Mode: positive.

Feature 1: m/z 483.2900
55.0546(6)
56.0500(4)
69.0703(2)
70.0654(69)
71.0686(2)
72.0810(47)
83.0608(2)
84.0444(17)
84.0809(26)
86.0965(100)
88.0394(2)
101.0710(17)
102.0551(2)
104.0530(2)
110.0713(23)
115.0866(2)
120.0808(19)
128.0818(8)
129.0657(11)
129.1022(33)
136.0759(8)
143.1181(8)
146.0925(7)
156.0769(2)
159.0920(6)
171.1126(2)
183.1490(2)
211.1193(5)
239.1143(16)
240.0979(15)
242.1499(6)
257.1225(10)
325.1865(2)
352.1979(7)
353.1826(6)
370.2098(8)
Best ion formula, uncertain: C25H43N2O5S+. This ion alone may not settle the call. tR 3.3 min.

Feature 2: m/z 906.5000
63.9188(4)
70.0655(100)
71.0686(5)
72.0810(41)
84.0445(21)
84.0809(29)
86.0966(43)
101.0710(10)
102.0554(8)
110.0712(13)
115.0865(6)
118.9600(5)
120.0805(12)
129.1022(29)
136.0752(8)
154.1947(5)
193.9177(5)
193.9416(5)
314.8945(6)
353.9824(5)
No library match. No formula scored well. Low-mass fragments fit 86.0966 C5H12N+, 72.0810 C4H10N+, 70.0655 C4H8N+. Often a marker: 86.0966 (leucine or isoleucine immonium), 70.0655 (proline immonium); isomers are possible. tR 3.3 min.

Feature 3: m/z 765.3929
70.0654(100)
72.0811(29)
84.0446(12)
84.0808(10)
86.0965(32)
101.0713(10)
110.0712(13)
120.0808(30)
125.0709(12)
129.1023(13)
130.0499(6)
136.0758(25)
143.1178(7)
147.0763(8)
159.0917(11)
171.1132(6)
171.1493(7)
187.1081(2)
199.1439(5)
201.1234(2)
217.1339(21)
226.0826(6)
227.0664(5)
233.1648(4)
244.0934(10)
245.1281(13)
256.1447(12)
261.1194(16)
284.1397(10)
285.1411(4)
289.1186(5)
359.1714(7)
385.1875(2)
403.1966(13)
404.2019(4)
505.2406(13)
Fragment formulas: 120.0808 C8H10N+, 86.0965 C5H12N+, 72.0811 C4H10N+, 70.0654 C4H8N+. Best ion formula, uncertain: C38H53N8O9+. tR 3.3 min.

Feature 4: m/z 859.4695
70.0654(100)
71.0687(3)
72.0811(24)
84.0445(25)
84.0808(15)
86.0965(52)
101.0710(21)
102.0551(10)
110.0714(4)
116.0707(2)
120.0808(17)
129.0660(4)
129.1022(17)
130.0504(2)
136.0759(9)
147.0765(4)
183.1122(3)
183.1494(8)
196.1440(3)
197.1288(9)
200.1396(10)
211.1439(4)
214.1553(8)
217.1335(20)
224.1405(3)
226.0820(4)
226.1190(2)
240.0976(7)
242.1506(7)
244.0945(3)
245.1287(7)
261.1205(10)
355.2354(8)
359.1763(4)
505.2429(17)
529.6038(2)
Fragment formulas: 217.1335 C13H17N2O+, 101.0710 C4H9N2O+, 86.0965 C5H12N+, 84.0445 C4H6NO+, 72.0811 C4H10N+, 70.0654 C4H8N+. C40H63N10O11+; most likely C40H62N10O11 as [M+H]+. No structure assigned. tR 3.3 min.

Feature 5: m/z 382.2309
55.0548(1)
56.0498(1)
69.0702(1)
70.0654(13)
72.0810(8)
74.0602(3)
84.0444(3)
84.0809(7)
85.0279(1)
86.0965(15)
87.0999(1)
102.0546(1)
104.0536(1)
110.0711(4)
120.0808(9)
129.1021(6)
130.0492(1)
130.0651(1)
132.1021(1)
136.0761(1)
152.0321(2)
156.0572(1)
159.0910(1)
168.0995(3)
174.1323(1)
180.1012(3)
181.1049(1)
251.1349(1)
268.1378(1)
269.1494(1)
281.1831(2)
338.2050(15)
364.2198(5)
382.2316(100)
C17H33N3NaO5+; most likely C17H33N3O5 as [M+Na]+. No structure assigned. tR 3.3 min.

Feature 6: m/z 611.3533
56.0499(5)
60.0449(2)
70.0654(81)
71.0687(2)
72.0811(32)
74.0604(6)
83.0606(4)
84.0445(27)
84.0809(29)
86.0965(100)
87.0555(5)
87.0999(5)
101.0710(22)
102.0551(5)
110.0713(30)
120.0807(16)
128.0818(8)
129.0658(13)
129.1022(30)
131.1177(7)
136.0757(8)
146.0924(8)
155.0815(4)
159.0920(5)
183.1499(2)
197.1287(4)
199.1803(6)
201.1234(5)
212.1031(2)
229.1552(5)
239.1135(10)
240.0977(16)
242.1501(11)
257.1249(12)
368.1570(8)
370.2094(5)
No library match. No formula scored well. Low-mass fragments fit 86.0965 C5H12N+, 72.0811 C4H10N+, 70.0654 C4H8N+. Often a marker: 86.0965 (leucine or isoleucine immonium), 70.0654 (proline immonium); isomers are possible. tR 3.3 min.

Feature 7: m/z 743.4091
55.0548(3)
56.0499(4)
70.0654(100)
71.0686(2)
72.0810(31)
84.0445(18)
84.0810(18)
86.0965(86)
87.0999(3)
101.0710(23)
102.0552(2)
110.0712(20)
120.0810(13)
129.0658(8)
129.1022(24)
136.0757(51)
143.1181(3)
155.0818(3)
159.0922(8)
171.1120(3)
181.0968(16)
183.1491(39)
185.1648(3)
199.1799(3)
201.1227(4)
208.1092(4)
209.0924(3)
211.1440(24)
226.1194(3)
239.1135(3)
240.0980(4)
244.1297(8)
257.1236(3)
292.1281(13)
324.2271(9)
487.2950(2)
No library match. No formula scored well. Low-mass fragments fit 136.0757 C8H10NO+, 86.0965 C5H12N+, 70.0654 C4H8N+. Often a marker: 136.0757 (tyrosine immonium), 86.0965 (leucine or isoleucine immonium), 70.0654 (proline immonium); isomers are possible. tR 3.3 min.

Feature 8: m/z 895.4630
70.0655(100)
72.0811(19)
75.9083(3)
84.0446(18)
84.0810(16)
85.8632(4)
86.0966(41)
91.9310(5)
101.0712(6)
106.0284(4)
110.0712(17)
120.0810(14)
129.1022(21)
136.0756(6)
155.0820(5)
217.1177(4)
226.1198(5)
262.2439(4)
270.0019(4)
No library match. No formula scored well. Low-mass fragments fit 129.1022 C6H13N2O+, 86.0966 C5H12N+, 70.0655 C4H8N+. Often a marker: 86.0966 (leucine or isoleucine immonium), 70.0655 (proline immonium); isomers are possible. tR 3.3 min.

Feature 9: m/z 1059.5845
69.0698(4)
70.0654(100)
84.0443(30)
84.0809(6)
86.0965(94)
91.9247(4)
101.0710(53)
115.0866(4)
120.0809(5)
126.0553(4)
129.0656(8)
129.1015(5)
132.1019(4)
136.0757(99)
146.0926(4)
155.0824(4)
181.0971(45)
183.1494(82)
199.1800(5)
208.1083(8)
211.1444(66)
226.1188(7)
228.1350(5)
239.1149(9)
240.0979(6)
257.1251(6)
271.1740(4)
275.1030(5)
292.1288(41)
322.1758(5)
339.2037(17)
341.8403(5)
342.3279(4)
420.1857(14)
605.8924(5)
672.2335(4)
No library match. No formula scored well. Low-mass fragments fit 136.0757 C8H10NO+, 86.0965 C5H12N+, 70.0654 C4H8N+. Often a marker: 136.0757 (tyrosine immonium), 86.0965 (leucine or isoleucine immonium), 70.0654 (proline immonium); isomers are possible. tR 3.3 min.

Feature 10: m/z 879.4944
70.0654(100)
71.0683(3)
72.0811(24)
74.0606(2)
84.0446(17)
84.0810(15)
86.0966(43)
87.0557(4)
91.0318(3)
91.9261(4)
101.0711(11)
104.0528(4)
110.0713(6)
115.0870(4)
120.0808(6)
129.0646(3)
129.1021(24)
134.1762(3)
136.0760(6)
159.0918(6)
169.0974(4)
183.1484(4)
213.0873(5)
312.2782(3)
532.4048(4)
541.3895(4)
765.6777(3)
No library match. No formula scored well. Low-mass fragments fit 86.0966 C5H12N+, 72.0811 C4H10N+, 70.0654 C4H8N+. Often a marker: 86.0966 (leucine or isoleucine immonium), 70.0654 (proline immonium); isomers are possible. tR 3.3 min.

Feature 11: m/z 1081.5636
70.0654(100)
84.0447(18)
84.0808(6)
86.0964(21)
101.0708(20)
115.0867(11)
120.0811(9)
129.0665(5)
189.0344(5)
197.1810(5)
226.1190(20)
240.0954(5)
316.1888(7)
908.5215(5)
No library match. No formula scored well. Low-mass fragments fit 101.0708 C4H9N2O+, 86.0964 C5H12N+, 70.0654 C4H8N+. Often a marker: 86.0964 (leucine or isoleucine immonium), 70.0654 (proline immonium); isomers are possible. tR 3.3 min.

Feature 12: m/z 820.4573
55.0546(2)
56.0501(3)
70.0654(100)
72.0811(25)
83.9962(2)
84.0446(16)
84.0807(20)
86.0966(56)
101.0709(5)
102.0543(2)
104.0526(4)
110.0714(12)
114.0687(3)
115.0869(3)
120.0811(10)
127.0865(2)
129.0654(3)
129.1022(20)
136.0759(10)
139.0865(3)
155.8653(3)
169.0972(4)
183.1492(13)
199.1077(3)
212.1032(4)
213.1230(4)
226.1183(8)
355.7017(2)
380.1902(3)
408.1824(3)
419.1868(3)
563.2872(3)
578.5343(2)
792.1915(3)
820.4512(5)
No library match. No formula scored well. Low-mass fragments fit 86.0966 C5H12N+, 72.0811 C4H10N+, 70.0654 C4H8N+. Often a marker: 86.0966 (leucine or isoleucine immonium), 70.0654 (proline immonium); isomers are possible. tR 3.3 min.

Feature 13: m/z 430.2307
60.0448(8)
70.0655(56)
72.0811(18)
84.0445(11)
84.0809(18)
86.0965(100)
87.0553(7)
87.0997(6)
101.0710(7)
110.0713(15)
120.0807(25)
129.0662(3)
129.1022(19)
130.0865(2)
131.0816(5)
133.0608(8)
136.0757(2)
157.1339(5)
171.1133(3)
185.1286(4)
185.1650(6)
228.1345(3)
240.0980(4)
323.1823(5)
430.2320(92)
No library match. Candidate ion formulas, none certain: C21H33N3NaO5+ 0.09. Low-mass fragments fit 120.0807 C8H10N+, 86.0965 C5H12N+, 70.0655 C4H8N+. Often a marker: 120.0807 (phenylalanine immonium), 86.0965 (leucine or isoleucine immonium), 70.0655 (proline immonium); isomers are possible. tR 3.3 min.

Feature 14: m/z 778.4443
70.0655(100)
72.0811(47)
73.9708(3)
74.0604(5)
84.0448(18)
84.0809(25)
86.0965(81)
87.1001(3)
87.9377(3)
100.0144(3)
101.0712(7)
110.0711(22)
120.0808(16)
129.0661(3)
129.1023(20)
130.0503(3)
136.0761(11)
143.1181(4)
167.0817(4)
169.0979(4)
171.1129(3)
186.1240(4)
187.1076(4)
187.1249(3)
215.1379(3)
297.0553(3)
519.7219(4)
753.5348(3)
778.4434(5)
Main product ions: 129.1023 C6H13N2O+, 110.0711 C5H8N3+, 86.0965 C5H12N+, 84.0809 C5H10N+, 72.0811 C4H10N+, 70.0655 C4H8N+. Best ion formula, uncertain: C36H60N9O10+. tR 3.4 min.

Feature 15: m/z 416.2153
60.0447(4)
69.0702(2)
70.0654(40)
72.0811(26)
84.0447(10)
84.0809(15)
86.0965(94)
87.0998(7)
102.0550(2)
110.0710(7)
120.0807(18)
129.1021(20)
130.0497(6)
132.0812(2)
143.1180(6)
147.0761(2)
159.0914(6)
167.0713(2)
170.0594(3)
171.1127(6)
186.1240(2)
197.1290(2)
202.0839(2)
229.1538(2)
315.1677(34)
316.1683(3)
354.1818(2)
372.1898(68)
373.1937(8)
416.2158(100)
C20H31N3NaO5+; most likely C20H31N3O5 as [M+Na]+. No structure assigned. This ion alone may not settle the call. tR 3.4 min.

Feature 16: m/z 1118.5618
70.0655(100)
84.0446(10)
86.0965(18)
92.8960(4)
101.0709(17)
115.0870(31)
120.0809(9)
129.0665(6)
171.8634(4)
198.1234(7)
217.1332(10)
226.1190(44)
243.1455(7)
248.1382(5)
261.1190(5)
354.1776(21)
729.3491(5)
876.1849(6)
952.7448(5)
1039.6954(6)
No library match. No formula scored well. Low-mass fragments fit 115.0870 C5H11N2O+, 86.0965 C5H12N+, 70.0655 C4H8N+. Often a marker: 86.0965 (leucine or isoleucine immonium), 70.0655 (proline immonium); isomers are possible. tR 3.4 min.

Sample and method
Source: Mus musculus
MS platform: Q Exactive
Study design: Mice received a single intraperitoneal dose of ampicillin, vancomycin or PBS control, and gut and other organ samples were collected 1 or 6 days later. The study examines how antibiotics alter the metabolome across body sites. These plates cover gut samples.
Run details: method: reverse phase C18, positive ESI, Q Exactive; material: stomach; extract: methanol-water (1:1)
Title: ABX 3D Mouse Plates 1-16
